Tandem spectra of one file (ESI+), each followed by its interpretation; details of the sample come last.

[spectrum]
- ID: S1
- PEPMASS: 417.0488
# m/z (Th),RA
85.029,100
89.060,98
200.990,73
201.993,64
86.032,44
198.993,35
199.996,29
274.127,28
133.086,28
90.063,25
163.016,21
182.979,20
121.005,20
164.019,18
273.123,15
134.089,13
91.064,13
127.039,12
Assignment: By mass alone: 133.086 C6H13O3+, 127.039 C6H7O3+, 89.060 C4H9O2+, 85.029 C4H5O2+. No confident formula. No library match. Elutes at 12.0 min.

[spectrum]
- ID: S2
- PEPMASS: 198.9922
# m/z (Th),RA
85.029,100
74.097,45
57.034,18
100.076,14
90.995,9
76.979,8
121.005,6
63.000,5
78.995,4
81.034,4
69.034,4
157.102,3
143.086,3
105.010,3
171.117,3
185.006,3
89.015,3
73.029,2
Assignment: Best ion formula, uncertain: C6H9Cl2O3+. Another ion of the same compound would help confirm this. Estimated probability 0.69. Elutes at 12.0 min.
Assigned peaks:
- 121.005 = C4H6ClO2+ (loss of C2H3ClO)
- 90.995 = C3H4ClO+
- 85.029 = C4H5O2+
- 81.034 = C5H5O+
- 78.995 = C2H4ClO+
- 76.979 = C2H2ClO+
- 63.000 = C2H4Cl+
- 57.034 = C3H5O+

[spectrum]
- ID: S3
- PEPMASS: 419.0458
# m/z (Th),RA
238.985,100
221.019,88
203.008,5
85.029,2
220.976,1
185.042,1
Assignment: Tentative formulas, best first: C19H16ClN2O5S+ (score 0.28, explains 100%). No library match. Elutes at 12.0 min.

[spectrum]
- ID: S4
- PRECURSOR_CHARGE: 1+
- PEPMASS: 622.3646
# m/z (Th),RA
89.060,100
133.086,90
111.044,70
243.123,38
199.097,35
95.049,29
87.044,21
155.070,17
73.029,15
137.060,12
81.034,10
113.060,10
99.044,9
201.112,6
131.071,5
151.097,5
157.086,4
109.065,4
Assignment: By mass alone: 155.070 C8H11O3+, 133.086 C6H13O3+, 131.071 C6H11O3+, 113.060 C6H9O2+, 111.044 C6H7O2+, 99.044 C5H7O2+, 95.049 C6H7O+, 89.060 C4H9O2+, 87.044 C4H7O2+, 81.034 C5H5O+, 73.029 C3H5O2+. Tentative formulas, best first: C26H56NO15+ (score 0.29, explains 100%). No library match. Elutes at 12.1 min.

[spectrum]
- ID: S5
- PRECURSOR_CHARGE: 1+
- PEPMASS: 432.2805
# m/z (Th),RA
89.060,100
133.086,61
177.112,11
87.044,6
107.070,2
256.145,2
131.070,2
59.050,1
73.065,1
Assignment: [M+NH4]+ of C18H38O10; best candidate, uncertain: Nonaethylene glycol, OCCOCCOCCOCCOCCOCCOCCOCCOCCO. Likely class: Organooxygen compounds. Estimated probability 0.68. Elutes at 12.1 min.
Ranked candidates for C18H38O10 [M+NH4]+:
- Nonaethylene glycol, OCCOCCOCCOCCOCCOCCOCCOCCOCCO: 68%
- other: 32%
Assigned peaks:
- 177.112 = C8H17O4+
- 133.086 = C6H13O3+
- 89.060 = C4H9O2+
- 87.044 = C4H7O2+

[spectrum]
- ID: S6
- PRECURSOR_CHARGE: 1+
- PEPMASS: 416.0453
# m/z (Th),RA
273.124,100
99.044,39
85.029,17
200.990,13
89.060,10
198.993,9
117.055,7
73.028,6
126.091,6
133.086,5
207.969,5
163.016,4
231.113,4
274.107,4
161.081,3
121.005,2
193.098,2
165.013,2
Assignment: Best ion formula, uncertain: C12H23Cl3NO8+. What was isolated is the M+2 isotope of that ion. Elutes at 12.2 min.

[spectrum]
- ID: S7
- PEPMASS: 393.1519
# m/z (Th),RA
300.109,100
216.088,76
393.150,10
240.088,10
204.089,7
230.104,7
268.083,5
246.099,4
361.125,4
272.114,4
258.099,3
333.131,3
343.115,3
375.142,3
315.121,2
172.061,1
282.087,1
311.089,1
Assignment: [M+H]+ of C16H20N6O6; best candidate, uncertain: COC(=O)NC(C(=O)OC)C(O)Cc1c(C)nc2n(C)c3nc[nH]c3c(=O)n12. Estimated probability 0.67. Elutes at 12.2 min.
Ranked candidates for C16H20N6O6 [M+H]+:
- COC(=O)NC(C(=O)OC)C(O)Cc1c(C)nc2n(C)c3nc[nH]c3c(=O)n12: 67%
- COC(=O)NC(CC(O)c1c(C)nc2n(C)c3nc[nH]c3c(=O)n12)C(=O)OC (in silico): 3%
- other: 30%
Assigned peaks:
- 393.150 = C16H21N6O6+ precursor
- 300.109 = C14H14N5O3+ (loss of C2H7NO3)
- 246.099 = C11H12N5O2+
- 240.088 = C12H10N5O+
- 230.104 = C11H12N5O+
- 216.088 = C10H10N5O+
- 204.089 = C9H10N5O+

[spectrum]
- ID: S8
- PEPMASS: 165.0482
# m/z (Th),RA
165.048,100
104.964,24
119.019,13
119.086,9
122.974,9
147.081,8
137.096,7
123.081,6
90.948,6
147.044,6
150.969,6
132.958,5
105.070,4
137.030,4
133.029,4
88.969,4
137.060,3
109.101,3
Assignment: By mass alone: 105.070 C8H9+. No confident formula. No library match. Elutes at 12.2 min.

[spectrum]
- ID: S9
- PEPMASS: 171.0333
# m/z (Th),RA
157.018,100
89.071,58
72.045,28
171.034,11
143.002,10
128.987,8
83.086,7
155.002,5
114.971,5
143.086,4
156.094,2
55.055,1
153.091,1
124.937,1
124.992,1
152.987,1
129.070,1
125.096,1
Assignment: Reads as calcium adduct ion (CaC7H10NNa+). Estimated probability 0.72. Elutes at 12.2 min.

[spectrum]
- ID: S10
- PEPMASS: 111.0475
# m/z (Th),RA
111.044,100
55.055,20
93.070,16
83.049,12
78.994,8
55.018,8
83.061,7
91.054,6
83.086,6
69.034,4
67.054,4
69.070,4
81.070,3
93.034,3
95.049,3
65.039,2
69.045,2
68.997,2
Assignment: No confident formula. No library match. Elutes at 12.2 min.

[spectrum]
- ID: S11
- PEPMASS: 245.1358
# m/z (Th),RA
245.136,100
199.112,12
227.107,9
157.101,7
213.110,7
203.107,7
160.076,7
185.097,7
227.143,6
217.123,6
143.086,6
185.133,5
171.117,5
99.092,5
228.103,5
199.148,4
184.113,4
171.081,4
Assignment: Neutral losses: CH4O to 213.110. By mass alone: 171.117 C13H15+, 157.101 C12H13+, 143.086 C11H11+, 99.092 C5H11N2+. No confident formula. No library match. Elutes at 12.2 min.

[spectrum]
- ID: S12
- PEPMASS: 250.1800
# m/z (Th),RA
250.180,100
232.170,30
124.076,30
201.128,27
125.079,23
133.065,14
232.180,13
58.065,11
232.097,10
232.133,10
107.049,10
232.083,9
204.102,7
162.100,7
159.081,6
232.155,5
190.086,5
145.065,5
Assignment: [M+H]+ of C15H23NO2; a weak lead is N,O-Didesvenlafaxine, CNCC(c1ccc(O)cc1)C1(O)CCCCC1 or something close to it. Estimated probability 0.66. Elutes at 12.2 min.
Ranked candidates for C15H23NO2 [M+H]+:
- N,O-Didesvenlafaxine, CNCC(c1ccc(O)cc1)C1(O)CCCCC1: 46%
- CNCC1(C)CCCCC1(O)c1cccc(O)c1: 5%
- N,O-Desmethyltramadol, CN(C)CC1CCCCC1(O)c1cccc(O)c1: 4%
- CC(O)C1(c2cccc(O)c2)CCCCN(C)C1 (in silico): 3%
- other: 42%
Assigned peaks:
- 250.180 = C15H24NO2+ precursor
- 232.170 = C15H22NO+ (loss of H2O)
- 201.128 = C14H17O+ (loss of CH7NO)
- 133.065 = C9H9O+
- 124.076 = C7H10NO+
- 107.049 = C7H7O+
- 58.065 = C3H8N+

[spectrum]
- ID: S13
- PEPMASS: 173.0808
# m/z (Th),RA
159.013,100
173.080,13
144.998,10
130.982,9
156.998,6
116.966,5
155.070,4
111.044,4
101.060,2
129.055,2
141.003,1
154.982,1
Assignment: Best ion formula, uncertain: C8H13O4+. Possibly formed in the source. Some main peaks are unassigned, so the spectrum may be mixed. Elutes at 12.2 min.

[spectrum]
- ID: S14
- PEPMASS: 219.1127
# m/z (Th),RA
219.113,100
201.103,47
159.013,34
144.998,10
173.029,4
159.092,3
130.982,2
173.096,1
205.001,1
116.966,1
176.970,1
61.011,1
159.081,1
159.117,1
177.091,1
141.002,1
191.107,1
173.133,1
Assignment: Ion C12H15N2O2+, likely [M+H]+ of C12H14N2O2; structure open. Likely class: Benzimidazoles. Estimated probability 0.88. Elutes at 12.2 min.
Ranked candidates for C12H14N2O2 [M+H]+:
- 3-(5,6-dimethyl-1H-benzimidazol-2-yl)propanoic acid, Cc1cc2nc(CCC(=O)O)[nH]c2cc1C: 17%
- 4-(1-methylbenzimidazol-2-yl)butanoic acid, Cn1c(CCCC(=O)O)nc2ccccc21: 3%
- other: 80%
Assigned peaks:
- 219.113 = C12H15N2O2+ precursor
- 201.103 = C12H13N2O+ (loss of H2O)
- 159.092 = C10H11N2+ (loss of C2H4O2)

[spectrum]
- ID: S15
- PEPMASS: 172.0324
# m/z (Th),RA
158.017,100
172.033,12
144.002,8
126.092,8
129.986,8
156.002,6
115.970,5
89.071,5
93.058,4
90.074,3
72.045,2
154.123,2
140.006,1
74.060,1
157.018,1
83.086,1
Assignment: Likely metal adduct ion. Estimated probability 0.56. Elutes at 12.3 min.

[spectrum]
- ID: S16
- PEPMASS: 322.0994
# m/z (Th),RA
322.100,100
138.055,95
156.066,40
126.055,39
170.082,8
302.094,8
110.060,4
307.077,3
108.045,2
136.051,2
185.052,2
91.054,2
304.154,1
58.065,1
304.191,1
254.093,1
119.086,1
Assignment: Ion C15H14F2N3O3+, likely [M+H]+ of C15H13F2N3O3; structure open. Estimated probability 0.89. Elutes at 12.3 min.
Assigned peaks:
- 322.100 = C15H14F2N3O3+ precursor
- 302.094 = C15H13FN3O3+ (loss of HF)
- 170.082 = C8H12NO3+
- 156.066 = C7H10NO3+
- 138.055 = C7H8NO2+
- 126.055 = C6H8NO2+
- 110.060 = C6H8NO+

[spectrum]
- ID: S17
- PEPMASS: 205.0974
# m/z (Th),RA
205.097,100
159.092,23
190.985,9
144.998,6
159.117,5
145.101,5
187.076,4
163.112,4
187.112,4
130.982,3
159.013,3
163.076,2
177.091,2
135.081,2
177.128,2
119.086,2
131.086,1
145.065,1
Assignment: Ion C11H13N2O2+, likely [M+H]+ of C11H12N2O2; structure open. Elutes at 12.4 min.

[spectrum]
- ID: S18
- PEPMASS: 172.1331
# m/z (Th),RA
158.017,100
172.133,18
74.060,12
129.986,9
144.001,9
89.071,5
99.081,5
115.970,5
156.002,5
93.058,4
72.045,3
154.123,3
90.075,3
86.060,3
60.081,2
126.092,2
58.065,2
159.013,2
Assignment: Best ion formula, uncertain: C9H18NO2+. Elutes at 12.4 min.

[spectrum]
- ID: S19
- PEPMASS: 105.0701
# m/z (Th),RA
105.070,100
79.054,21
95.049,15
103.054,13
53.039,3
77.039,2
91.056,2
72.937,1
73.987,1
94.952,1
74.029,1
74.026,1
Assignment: The ion is C8H9+. Elutes at 12.4 min.

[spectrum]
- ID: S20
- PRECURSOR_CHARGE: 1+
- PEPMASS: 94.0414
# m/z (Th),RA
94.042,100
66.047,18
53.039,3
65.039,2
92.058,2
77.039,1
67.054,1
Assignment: Neutral losses: CO to 66.047. By mass alone: 77.039 C6H5+, 65.039 C5H5+, 53.039 C4H5+. No confident formula. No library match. Elutes at 12.4 min.

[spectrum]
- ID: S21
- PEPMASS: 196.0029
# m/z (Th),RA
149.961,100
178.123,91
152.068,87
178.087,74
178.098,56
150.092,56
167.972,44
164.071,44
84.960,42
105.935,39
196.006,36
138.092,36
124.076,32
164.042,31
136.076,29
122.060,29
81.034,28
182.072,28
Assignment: Reads as iron adduct ion (FeC4H12O5+). A better scan would help confirm this. Estimated probability 0.95. Elutes at 12.4 min.

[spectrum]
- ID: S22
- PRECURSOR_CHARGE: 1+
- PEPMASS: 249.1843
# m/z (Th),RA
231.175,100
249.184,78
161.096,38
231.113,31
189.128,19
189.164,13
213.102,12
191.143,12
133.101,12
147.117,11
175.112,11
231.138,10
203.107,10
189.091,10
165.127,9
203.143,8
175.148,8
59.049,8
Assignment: Ion C16H25O2+, likely [M+H]+ of C16H24O2; structure open. Estimated probability 0.77. Elutes at 12.6 min.
Assigned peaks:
- 249.184 = C16H25O2+ precursor
- 231.175 = C16H23O+ (loss of H2O)
- 203.143 = C14H19O+ (loss of C2H6O)
- 191.143 = C13H19O+ (loss of C3H6O)
- 189.164 = C14H21+ (loss of C2H4O2)
- 189.128 = C13H17O+ (loss of C3H8O)
- 175.148 = C13H19+ (loss of C3H6O2)
- 175.112 = C12H15O+ (loss of C4H10O)
- 165.127 = C11H17O+ (loss of C5H8O)
- 161.096 = C11H13O+ (loss of C5H12O)
- 147.117 = C11H15+
- 133.101 = C10H13+
- 59.049 = C3H7O+

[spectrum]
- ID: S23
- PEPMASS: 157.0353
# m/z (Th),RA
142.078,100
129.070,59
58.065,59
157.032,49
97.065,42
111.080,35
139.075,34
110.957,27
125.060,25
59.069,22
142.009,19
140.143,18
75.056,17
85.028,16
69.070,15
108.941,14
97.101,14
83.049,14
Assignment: Best ion formula, uncertain: C4H13O2S2+. Another ion of the same compound would help confirm this. Elutes at 12.6 min.

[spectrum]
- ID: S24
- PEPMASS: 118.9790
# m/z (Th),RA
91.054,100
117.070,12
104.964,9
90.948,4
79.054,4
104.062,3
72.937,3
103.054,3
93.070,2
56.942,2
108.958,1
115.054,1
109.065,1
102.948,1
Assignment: No confident formula. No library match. Elutes at 12.7 min.

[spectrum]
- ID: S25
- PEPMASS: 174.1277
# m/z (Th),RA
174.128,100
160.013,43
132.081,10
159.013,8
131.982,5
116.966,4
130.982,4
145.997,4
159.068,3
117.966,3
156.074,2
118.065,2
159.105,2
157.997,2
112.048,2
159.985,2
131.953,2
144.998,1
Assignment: The ion is C12H16N+. A better scan would help confirm this. Elutes at 12.8 min.

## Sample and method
Mass spectrometer: Q Exactive HF
Material: river surface water
Method: LC-HRMS Q Exactive HF, positive mode
Setting: river, Luxembourg monitoring
Extract: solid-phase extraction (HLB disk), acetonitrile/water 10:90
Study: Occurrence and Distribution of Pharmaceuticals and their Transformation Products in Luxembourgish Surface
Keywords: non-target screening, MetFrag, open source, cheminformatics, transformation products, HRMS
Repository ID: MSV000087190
